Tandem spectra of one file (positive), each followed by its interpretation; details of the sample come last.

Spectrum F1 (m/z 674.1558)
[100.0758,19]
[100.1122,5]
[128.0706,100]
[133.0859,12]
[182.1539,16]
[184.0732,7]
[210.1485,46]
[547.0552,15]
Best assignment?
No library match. Candidate ion formulas, none certain: C27H32NO19+ 0.84. Under C27H32NO19+: fragment formulas: 547.0552 C20H19O18+, 210.1485 C12H20NO2+, 182.1539 C11H20NO+, 133.0859 C6H13O3+. It comes off at 1246 s.

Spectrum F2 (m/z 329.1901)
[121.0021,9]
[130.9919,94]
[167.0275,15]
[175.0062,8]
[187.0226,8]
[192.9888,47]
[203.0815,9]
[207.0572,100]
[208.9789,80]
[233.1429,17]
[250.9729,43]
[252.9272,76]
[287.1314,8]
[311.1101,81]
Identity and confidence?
Best ion formula, uncertain: C24H25O+. A better scan would help confirm this. Much of the strong signal is not assigned to this ion. It comes off at 1022 s.

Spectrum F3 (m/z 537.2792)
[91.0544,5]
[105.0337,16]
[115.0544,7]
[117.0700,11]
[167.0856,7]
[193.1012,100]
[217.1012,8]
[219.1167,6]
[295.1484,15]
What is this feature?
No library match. No confident formula. By mass alone: 117.0700 C9H9+, 115.0544 C9H7+. It comes off at 1175 s.

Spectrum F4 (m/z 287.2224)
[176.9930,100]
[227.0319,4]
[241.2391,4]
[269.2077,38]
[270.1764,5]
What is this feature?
Best ion formula, uncertain: C16H31O4+. Much of the strong signal is not assigned to this ion. It comes off at 980 s.

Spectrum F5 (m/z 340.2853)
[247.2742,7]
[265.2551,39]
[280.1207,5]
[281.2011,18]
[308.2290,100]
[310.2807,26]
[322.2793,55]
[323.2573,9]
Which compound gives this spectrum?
Best ion formula, uncertain: C20H38NO3+. It comes off at 1255 s.

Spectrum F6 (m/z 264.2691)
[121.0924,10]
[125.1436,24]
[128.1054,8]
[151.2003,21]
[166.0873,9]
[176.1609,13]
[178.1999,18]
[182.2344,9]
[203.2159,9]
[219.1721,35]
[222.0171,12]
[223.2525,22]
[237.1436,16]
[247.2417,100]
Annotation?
Best ion formula, uncertain: C18H34N+. It comes off at 1128 s.

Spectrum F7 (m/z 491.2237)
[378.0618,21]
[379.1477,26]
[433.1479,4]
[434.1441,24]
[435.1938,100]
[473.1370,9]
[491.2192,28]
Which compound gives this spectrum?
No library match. Candidate ion formulas, none certain: C33H31O4+ 0.10. It comes off at 1153 s.

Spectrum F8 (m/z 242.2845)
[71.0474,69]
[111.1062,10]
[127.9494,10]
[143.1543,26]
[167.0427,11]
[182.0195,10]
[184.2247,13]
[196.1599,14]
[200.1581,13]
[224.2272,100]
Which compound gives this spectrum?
Composition C16H36N+; not identified further. It comes off at 1163 s.

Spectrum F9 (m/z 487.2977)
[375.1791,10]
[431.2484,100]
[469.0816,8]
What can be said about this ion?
Composition C29H44O4P+; not identified further. A better scan would help confirm this. It comes off at 989 s.

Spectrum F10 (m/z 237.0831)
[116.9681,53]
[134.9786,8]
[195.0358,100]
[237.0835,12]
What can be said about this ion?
Likely calcium adduct ion: CaC8H21O3S+. It comes off at 1028 s.

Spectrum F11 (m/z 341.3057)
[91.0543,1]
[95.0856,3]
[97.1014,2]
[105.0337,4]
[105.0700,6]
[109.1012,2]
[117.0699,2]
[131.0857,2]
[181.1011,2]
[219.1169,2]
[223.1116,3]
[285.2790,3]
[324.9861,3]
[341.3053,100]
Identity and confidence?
Best ion formula, uncertain: C21H41O3+. It comes off at 1066 s.
Fragment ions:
- 91.0543 C7H7+
- 95.0856 C7H11+
- 97.1014 C7H13+
- 105.0700 C8H9+
- 109.1012 C8H13+
- 117.0699 C9H9+
- 131.0857 C10H11+
- 285.2790 C18H37O2+ loss of C3H4O
- 341.3053 precursor

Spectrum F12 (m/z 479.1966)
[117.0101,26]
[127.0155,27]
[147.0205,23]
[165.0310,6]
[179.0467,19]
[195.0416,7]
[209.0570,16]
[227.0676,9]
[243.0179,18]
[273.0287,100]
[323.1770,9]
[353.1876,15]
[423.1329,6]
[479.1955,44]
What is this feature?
C21H37O8P2+; most likely C21H36O8P2 as [M+H]+. No structure assigned. It comes off at 1193 s.
Fragment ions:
- 127.0155 C2H8O4P+
- 147.0205 C5H8O3P+
- 165.0310 C5H10O4P+
- 179.0467 C6H12O4P+
- 195.0416 C6H12O5P+
- 209.0570 C7H14O5P+
- 243.0179 C6H13O6P2+
- 273.0287 C7H15O7P2+
- 323.1770 C18H28O3P+ loss of C3H9O5P
- 353.1876 C19H30O4P+ loss of C2H7O4P
- 423.1329 C17H29O8P2+ loss of C4H8
- 479.1955 precursor
Candidates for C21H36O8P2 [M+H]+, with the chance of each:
- COP(=O)(OC)OCC1(CO)COP(Oc2ccc(C(C)(C)C)cc2C(C)(C)C)OC1 (in silico) 0.13
- none of these 0.87

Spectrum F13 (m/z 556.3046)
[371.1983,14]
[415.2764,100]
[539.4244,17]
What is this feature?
Best ion formula, uncertain: C28H47NO8P+. Likely class: Glycerophospholipids. A better scan would help confirm this. It comes off at 978 s.
Fragment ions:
- 371.1983 C19H32O5P+ loss of C9H15NO3

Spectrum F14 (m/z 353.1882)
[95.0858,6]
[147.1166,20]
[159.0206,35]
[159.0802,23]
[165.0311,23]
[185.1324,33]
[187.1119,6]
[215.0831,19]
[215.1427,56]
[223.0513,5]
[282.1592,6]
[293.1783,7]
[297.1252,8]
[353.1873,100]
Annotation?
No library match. Candidate ion formulas, none certain: C19H30O4P+ 0.21. Precursor loses C4H8 to 297.1252. By mass alone: 147.1166 C11H15+, 95.0858 C7H11+. It comes off at 1199 s.

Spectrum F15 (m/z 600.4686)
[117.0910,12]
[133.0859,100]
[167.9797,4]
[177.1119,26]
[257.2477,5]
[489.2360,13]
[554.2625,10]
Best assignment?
[M+NH4]+ of C30H62O10; probably Polidocanol, CCCCCCCCCCCCOCCOCCOCCOCCOCCOCCOCCOCCOCCO or a near isomer. Likely class: Organooxygen compounds. It comes off at 993 s.
Fragment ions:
- 117.0910 C6H13O2+
- 133.0859 C6H13O3+
- 177.1119 C8H17O4+
- 257.2477 C16H33O2+
Candidates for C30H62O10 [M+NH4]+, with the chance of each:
- Polidocanol, CCCCCCCCCCCCOCCOCCOCCOCCOCCOCCOCCOCCOCCO 0.88
- none of these 0.12

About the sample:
Sample origin: Homo sapiens
Mass spectrometer: LTQ Orbitrap Velos
This injection: extract: MPLEx chloroform/methanol, organic phase (lipids); strain: Calu-3; method: lipidomics LC-MS/MS, positive mode, C18 column, LTQ Orbitrap Velos; time: 12 h; material: cultured lung cells, lipid extract; treatment: pandemic H1N1 influenza virus (Cal04)
Study: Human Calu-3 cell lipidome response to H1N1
Tags: omics, lipidomics, H7N9
